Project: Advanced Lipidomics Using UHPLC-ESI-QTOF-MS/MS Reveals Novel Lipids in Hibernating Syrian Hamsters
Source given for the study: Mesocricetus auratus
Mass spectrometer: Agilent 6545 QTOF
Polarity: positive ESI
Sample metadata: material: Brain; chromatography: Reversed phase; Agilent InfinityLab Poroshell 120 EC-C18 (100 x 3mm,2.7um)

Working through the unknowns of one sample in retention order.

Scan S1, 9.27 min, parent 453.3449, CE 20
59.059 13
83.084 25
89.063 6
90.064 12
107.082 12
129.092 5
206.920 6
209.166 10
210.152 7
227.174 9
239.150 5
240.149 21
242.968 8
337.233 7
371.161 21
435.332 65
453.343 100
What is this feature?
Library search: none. No confident formula. Mass differences fit H2O to 435.332. Low-mass fragments fit 83.084 C6H11+, 59.059 C2H7N2+.

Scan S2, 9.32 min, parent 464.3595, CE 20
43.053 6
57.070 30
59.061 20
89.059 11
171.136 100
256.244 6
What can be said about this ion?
Likely Tetraethylene glycol di(2-ethylhexanoate), CCCCC(CC)C(=O)OCCOCCOCCOCCOC(=O)C(CC)CCCC or a close isomer (C24H46O7, [M+NH4]+).
Annotated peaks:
43.053 C3H7+
57.070 C4H9+
171.136 C10H19O2+
Ranked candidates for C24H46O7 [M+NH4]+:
Tetraethylene glycol di(2-ethylhexanoate), CCCCC(CC)C(=O)OCCOCCOCCOCCOC(=O)C(CC)CCCC, p=0.36
other, p=0.64

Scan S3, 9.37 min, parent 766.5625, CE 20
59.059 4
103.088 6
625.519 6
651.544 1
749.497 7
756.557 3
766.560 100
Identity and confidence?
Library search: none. No confident formula. Low-mass fragments fit 103.088 C4H11N2O+, 59.059 C2H7N2+.

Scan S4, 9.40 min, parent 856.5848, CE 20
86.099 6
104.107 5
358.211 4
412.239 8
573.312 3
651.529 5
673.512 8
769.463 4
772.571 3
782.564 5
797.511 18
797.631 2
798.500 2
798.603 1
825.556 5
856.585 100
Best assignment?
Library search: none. No confident formula. Mass differences fit C3H9N to 797.511. Low-mass fragments fit 104.107 C5H14NO+.

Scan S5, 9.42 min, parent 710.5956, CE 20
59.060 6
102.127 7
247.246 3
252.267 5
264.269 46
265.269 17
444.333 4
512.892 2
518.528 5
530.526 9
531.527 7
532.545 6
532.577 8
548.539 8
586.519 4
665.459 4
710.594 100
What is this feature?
Tentatively the lipid HexCer 36:1;O2 (C42H81NO8, [M+H-H2O]+).
Annotated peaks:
102.127 C6H16N+
252.267 C17H34N+
264.269 C18H34N+
444.333 C24H46NO6+
518.528 C35H68NO+ loss of C7H12O6
530.526 C36H68NO+ loss of C6H12O6
532.545 C36H70NO+ loss of C6H10O6
532.577 C37H74N+ loss of C5H6O7
548.539 C36H70NO2+ loss of C6H10O5
710.594 C42H80NO7+ precursor

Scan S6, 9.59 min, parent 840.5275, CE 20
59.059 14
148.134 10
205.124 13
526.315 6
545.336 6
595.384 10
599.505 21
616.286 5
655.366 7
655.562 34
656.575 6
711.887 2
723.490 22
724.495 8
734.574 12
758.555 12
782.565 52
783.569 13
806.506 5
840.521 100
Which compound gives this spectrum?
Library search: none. No confident formula. Low-mass fragments fit 148.134 C7H18NO2+, 59.059 C2H7N2+.

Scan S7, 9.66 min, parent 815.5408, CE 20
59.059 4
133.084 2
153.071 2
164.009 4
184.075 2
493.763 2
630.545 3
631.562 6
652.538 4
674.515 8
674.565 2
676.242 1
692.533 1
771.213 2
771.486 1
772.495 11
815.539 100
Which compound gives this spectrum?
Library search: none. No confident formula. Mass differences fit C2H8NO4P to 674.515. Low-mass fragments fit 59.059 C2H7N2+.

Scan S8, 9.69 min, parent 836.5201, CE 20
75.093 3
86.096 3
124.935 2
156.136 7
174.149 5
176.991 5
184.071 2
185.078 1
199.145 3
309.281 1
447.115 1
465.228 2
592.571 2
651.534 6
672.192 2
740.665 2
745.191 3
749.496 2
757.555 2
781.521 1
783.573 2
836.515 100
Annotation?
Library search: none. No confident formula. Low-mass fragments fit 86.096 C5H12N+, 75.093 C3H11N2+.
